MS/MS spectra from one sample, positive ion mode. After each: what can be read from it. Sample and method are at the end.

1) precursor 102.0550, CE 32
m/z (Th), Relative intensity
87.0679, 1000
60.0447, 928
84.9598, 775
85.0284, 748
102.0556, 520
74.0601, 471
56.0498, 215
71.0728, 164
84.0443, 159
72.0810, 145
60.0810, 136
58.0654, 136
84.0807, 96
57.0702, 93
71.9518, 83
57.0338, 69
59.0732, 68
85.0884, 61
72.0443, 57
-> The ion is C4H8NO2+. (p = 0.98) The spectrum may be mixed. It comes off at 457 s.
Peak formulas, by exact mass: 56.0498: C3H6N+ (CH2O2 lost); 57.0338: C3H5O+ (CH3NO lost); 58.0654: C3H8N+ (CO2 lost); 60.0447: C2H6NO+ (C2H2O lost); 72.0443: C3H6NO+ (CH2O lost); 74.0601: C3H8NO+ (CO lost); 84.0443: C4H6NO+ (H2O lost); 85.0284: C4H5O2+ (NH3 lost); 102.0556: precursor

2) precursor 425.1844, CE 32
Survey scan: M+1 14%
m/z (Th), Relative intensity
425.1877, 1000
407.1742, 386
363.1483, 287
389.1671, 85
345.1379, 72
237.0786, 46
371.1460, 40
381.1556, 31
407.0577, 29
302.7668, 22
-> Tentative formulas, best first: C18H33O9S+ 0.13. Neutral losses: H2O to 407.1742. It comes off at 453 s.

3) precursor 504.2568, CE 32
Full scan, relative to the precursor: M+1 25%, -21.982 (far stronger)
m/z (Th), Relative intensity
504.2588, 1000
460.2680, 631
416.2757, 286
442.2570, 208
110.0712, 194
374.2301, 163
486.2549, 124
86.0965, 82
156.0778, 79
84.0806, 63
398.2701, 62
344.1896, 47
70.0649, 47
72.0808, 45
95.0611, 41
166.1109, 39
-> Likely formula C25H39NO8 ([M+Na]+, ion C25H39NNaO8+). This ion alone may not settle the call. (p = 0.78). It comes off at 462 s.
Peak formulas, by exact mass: 70.0649: C4H8N+; 72.0808: C4H10N+; 84.0806: C5H10N+; 86.0965: C5H12N+; 156.0778: C9H11NNa+; 374.2301: C20H33NNaO4+ (C5H6O4 lost); 442.2570: C24H37NNaO5+ (CH2O3 lost); 460.2680: C24H39NNaO6+ (CO2 lost); 504.2588: precursor

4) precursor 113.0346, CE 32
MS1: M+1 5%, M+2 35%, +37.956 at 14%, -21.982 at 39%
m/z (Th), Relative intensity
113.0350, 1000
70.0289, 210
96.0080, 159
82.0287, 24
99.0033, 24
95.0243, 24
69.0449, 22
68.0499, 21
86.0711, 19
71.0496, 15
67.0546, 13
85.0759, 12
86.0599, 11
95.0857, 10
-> [M+H]+ of C4H4N2O2; probably Uracil, O=c1cc[nH]c(=O)[nH]1 or a near isomer. (p = 0.78). It comes off at 457 s.
Peak formulas, by exact mass: 69.0449: C3H5N2+ (CO2 lost); 70.0289: C3H4NO+ (HNCO lost); 95.0243: C4H3N2O+ (H2O lost); 96.0080: C4H2NO2+ (NH3 lost); 113.0350: precursor
Chance of each structure for C4H4N2O2 [M+H]+: Uracil, O=c1cc[nH]c(=O)[nH]1: 0.39; other: 0.61

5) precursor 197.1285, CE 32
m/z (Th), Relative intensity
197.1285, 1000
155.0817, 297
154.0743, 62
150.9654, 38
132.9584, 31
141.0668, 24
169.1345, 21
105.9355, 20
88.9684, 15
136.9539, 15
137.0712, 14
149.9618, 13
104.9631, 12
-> Likely formula C10H16N2O2 ([M+H]+, ion C10H17N2O2+). (p = 0.89) The spectrum may be mixed. It comes off at 461 s.
Peak formulas, by exact mass: 137.0712: C7H9N2O+ (C3H8O lost); 141.0668: C6H9N2O2+ (C4H8 lost); 154.0743: C7H10N2O2+•; 155.0817: C7H11N2O2+ (C3H6 lost); 169.1345: C9H17N2O+ (CO lost); 197.1285: precursor

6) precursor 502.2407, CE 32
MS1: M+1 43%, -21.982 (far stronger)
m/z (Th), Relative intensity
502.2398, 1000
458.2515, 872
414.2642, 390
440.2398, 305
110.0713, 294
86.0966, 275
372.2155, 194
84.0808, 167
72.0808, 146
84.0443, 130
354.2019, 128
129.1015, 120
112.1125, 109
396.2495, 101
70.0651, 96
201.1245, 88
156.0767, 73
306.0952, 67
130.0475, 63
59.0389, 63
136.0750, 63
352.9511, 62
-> Likely formula C25H37NO8 ([M+Na]+, ion C25H37NNaO8+). (p = 0.77). It comes off at 454 s.
Peak formulas, by exact mass: 70.0651: C4H8N+; 72.0808: C4H10N+; 84.0443: C4H6NO+; 84.0808: C5H10N+; 86.0966: C5H12N+; 112.1125: C7H14N+; 130.0475: C3H9NNaO3+; 136.0750: C8H10NO+; 201.1245: C12H18NaO+; 306.0952: C13H17NNaO6+ (C12H20O2 lost); 372.2155: C20H31NNaO4+ (C5H6O4 lost); 440.2398: C24H35NNaO5+ (CH2O3 lost); 458.2515: C24H37NNaO6+ (CO2 lost); 502.2398: precursor

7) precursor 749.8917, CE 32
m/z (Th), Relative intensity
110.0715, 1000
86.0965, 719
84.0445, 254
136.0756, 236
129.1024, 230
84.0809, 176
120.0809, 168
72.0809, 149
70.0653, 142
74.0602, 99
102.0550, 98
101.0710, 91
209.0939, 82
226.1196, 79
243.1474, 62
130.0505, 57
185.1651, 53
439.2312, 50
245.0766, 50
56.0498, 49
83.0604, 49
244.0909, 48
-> Low-mass fragments fit 136.0756 C8H10NO+, 130.0505 C5H8NO3+, 129.1024 C6H13N2O+, 120.0809 C8H10N+, 110.0715 C5H8N3+, 102.0550 C4H8NO2+, 101.0710 C4H9N2O+, 86.0965 C5H12N+, 84.0809 C5H10N+, 84.0445 C4H6NO+, 74.0602 C3H8NO+, 72.0809 C4H10N+, 70.0653 C4H8N+. The spectrum may be mixed. It comes off at 460 s.

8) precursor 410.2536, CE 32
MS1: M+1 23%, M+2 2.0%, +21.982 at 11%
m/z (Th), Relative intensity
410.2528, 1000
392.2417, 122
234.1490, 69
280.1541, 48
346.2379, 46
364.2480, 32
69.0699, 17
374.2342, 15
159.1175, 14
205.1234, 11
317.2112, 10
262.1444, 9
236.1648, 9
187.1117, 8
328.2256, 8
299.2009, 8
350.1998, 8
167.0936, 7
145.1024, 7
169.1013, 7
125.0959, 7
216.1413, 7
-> Likely formula C22H35NO6 ([M+H]+, ion C22H36NO6+). (p = 0.86). It comes off at 453 s.
Peak formulas, by exact mass: 69.0699: C5H9+; 125.0959: C8H13O+; 159.1175: C12H15+; 169.1013: C13H13+; 187.1117: C13H15O+; 205.1234: C13H17O2+; 234.1490: C14H20NO2+ (C8H16O4 lost); 236.1648: C14H22NO2+ (C8H14O4 lost); 262.1444: C15H20NO3+ (C7H16O3 lost); 280.1541: C15H22NO4+ (C7H14O2 lost); 299.2009: C20H27O2+ (C2H9NO4 lost); 317.2112: C20H29O3+ (C2H7NO3 lost); 346.2379: C21H32NO3+ (CH2O2 + H2O lost); 364.2480: C21H34NO4+ (CH2O2 lost); 374.2342: C22H32NO4+ (2 H2O lost); 410.2528: precursor

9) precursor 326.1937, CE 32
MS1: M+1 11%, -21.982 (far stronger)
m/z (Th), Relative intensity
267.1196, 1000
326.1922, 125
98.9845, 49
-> Tentatively the lipid CAR 8:0;O (C15H29NO5, [M+Na]+). (p = 0.52). It comes off at 458 s.
Peak formulas, by exact mass: 267.1196: C12H20NaO5+ (C3H9N lost); 326.1922: precursor

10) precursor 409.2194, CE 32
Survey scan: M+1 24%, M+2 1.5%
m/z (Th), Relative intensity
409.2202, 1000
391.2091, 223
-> Likely formula C20H34O7 ([M+Na]+, ion C20H34NaO7+). This scan alone may not settle the call. (p = 0.89). It comes off at 454 s.
Peak formulas, by exact mass: 391.2091: C20H32NaO6+ (H2O lost); 409.2202: precursor
Chance of each structure for C20H34O7 [M+Na]+: Rhodojaponin VI, CC1(O)CC23CC(O)C4(O)C(C(O)C(O)C4(C)C)C(C)(O)C2CCC1C3O: 0.10; CC(O)CCCC(O)C=CC1C(O)CC(O)C1CC(=O)CCCCC(=O)O: 0.09; Kalmitoxin I, CC1(O)CC23C(O)C1CCC2C(C)(O)C1CC(O)C(C)(C)C1(O)C(O)C3O: 0.04; other: 0.77

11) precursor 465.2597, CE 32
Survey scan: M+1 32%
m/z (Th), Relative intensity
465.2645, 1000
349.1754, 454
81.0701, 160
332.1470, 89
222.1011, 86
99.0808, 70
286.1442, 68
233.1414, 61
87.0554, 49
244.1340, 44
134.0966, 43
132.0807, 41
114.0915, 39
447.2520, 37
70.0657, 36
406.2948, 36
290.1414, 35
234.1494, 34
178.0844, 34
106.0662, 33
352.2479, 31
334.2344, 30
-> Low-mass fragments fit 134.0966 C9H12N+, 132.0807 C9H10N+, 114.0915 C6H12NO+, 99.0808 C6H11O+, 87.0554 C3H7N2O+, 81.0701 C6H9+, 70.0657 C4H8N+. It comes off at 460 s.

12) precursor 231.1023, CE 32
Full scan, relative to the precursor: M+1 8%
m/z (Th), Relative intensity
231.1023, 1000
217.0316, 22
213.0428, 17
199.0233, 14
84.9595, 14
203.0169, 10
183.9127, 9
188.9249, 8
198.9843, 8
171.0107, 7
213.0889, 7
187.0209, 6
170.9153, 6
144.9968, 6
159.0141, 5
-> The ion is C14H15O3+. This scan alone may not settle the call. It comes off at 459 s.

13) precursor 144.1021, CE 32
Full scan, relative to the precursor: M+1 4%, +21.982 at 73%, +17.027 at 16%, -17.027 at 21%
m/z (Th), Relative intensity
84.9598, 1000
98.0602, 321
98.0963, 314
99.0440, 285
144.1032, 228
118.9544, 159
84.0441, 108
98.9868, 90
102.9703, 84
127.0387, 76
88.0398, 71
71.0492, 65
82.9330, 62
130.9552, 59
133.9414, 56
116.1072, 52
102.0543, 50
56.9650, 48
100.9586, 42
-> The ion is C7H14NO2+. May be an in-source fragment. It comes off at 457 s.

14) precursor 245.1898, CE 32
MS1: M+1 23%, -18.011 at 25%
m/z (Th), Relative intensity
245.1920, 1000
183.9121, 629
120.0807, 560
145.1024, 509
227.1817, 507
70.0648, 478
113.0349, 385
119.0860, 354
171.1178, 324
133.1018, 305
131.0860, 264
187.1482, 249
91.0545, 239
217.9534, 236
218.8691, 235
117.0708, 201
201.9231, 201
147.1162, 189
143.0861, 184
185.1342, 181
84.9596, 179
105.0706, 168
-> Low-mass fragments fit 143.0861 C11H11+, 133.1018 C10H13+, 131.0860 C10H11+, 119.0860 C9H11+, 91.0545 C7H7+. It comes off at 454 s.

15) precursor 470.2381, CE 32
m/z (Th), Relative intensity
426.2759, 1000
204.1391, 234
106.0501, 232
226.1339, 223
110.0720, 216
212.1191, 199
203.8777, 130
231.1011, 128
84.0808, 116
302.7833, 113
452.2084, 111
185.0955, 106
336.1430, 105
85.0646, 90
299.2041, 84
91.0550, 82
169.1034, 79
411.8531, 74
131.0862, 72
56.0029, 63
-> Low-mass fragments fit 131.0862 C10H11+, 106.0501 C3H8NO3+, 85.0646 C5H9O+, 84.0808 C5H10N+. The spectrum may be mixed. It comes off at 456 s.

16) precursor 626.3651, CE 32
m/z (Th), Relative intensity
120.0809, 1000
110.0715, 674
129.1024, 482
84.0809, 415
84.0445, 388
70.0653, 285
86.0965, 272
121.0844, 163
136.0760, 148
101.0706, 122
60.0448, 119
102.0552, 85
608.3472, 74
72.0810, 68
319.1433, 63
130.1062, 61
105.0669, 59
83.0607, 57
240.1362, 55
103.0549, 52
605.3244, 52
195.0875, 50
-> Tentative formulas, best first: C31H52N3O10+ 0.11. Low-mass fragments fit 136.0760 C8H10NO+, 129.1024 C6H13N2O+, 120.0809 C8H10N+, 110.0715 C5H8N3+, 102.0552 C4H8NO2+, 101.0706 C4H9N2O+, 86.0965 C5H12N+, 84.0809 C5H10N+, 84.0445 C4H6NO+, 83.0607 C4H7N2+, 72.0810 C4H10N+, 70.0653 C4H8N+, 60.0448 C2H6NO+. The spectrum may be mixed. It comes off at 452 s.

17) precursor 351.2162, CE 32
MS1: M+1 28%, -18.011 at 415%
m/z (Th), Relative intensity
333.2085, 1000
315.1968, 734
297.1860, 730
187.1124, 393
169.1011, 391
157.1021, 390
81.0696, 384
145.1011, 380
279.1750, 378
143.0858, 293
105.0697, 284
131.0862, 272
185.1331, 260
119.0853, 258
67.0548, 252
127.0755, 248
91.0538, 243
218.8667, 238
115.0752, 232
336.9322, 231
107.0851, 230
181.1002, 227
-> Low-mass fragments fit 145.1011 C11H13+, 143.0858 C11H11+, 131.0862 C10H11+, 127.0755 C7H11O2+, 119.0853 C9H11+, 115.0752 C6H11O2+, 107.0851 C8H11+, 105.0697 C8H9+, 91.0538 C7H7+, 81.0696 C6H9+, 67.0548 C5H7+. It comes off at 453 s.

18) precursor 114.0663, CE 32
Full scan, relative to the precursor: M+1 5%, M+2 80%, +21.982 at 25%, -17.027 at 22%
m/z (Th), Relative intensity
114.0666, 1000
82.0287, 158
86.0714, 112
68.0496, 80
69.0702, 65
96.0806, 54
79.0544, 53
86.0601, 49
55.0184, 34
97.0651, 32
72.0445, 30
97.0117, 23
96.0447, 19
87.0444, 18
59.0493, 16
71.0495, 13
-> The ion is C4H8N3O+. It comes off at 457 s.

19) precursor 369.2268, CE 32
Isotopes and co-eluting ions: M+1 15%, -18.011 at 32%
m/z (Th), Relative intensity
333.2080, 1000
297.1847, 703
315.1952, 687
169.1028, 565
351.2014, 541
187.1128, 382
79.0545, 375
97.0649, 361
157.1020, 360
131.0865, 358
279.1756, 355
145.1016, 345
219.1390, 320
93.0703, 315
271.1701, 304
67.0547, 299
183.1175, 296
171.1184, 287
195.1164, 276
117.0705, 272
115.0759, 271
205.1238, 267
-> Likely formula C20H32O6 ([M+H]+, ion C20H33O6+). (p = 0.78). It comes off at 453 s.
Peak formulas, by exact mass: 67.0547: C5H7+; 79.0545: C6H7+; 93.0703: C7H9+; 97.0649: C6H9O+; 115.0759: C6H11O2+; 117.0705: C9H9+; 131.0865: C10H11+; 145.1016: C11H13+; 157.1020: C12H13+; 183.1175: C14H15+ (C6H18O6 lost); 187.1128: C13H15O+ (C7H18O5 lost); 195.1164: C15H15+ (C5H18O6 lost); 219.1390: C14H19O2+ (C6H14O4 lost); 271.1701: C18H23O2+ (C2H10O4 lost); 279.1756: C20H23O+ (H10O5 lost); 297.1847: C20H25O2+ (H8O4 lost); 315.1952: C20H27O3+ (3 H2O lost)

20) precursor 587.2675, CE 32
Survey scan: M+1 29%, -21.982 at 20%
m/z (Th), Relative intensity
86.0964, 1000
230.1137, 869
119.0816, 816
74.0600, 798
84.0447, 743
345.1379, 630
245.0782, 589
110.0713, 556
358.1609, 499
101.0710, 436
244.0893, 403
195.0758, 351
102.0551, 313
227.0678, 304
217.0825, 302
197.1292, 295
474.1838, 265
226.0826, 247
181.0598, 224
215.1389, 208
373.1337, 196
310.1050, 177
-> Low-mass fragments fit 119.0816 C4H11N2O2+, 110.0713 C5H8N3+, 102.0551 C4H8NO2+, 101.0710 C4H9N2O+, 86.0964 C5H12N+, 84.0447 C4H6NO+, 74.0600 C3H8NO+. It comes off at 458 s.

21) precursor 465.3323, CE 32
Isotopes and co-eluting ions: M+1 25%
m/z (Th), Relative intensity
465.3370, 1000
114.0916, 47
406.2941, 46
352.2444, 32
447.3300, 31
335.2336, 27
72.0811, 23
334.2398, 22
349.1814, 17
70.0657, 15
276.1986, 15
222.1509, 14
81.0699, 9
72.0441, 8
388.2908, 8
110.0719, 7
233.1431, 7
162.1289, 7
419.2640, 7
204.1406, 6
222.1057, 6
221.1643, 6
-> Low-mass fragments fit 114.0916 C6H12NO+, 81.0699 C6H9+, 72.0811 C4H10N+, 72.0441 C3H6NO+, 70.0657 C4H8N+. It comes off at 461 s.

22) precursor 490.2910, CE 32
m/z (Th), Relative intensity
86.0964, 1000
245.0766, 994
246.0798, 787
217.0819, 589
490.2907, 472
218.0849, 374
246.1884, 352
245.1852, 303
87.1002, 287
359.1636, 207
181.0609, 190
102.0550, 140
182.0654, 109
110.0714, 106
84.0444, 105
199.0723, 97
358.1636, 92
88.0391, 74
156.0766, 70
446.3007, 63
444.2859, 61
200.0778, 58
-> Ion formula probably C26H40N3O6+. (p = 0.82) The spectrum may be mixed. It comes off at 461 s.
Peak formulas, by exact mass: 84.0444: C4H6NO+; 86.0964: C5H12N+; 88.0391: C3H6NO2+; 102.0550: C4H8NO2+; 110.0714: C5H8N3+; 156.0766: C6H10N3O2+; 181.0609: C8H9N2O3+; 182.0654: C5H12NO6+; 199.0723: C8H11N2O4+; 217.0819: C8H13N2O5+; 218.0849: C15H10N2+•; 245.0766: C9H13N2O6+; 245.1852: C12H25N2O3+; 246.0798: C16H10N2O+•; 444.2859: C25H38N3O4+ (CH2O2 lost); 446.3007: C25H40N3O4+ (CO2 lost); 490.2907: precursor

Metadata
Sample origin: Homo sapiens
Acquired on: Thermo Q Exactive HF-X Orbitrap
This injection: material: seminal plasma; clinical group: normal semen quality; birth outcome: Not-live birth; chromatography: Reversed phase; Acquity UPLC HSS T3 C18 (100 x 2.1mm, 1.8um); seminal quality: NSQ
Project: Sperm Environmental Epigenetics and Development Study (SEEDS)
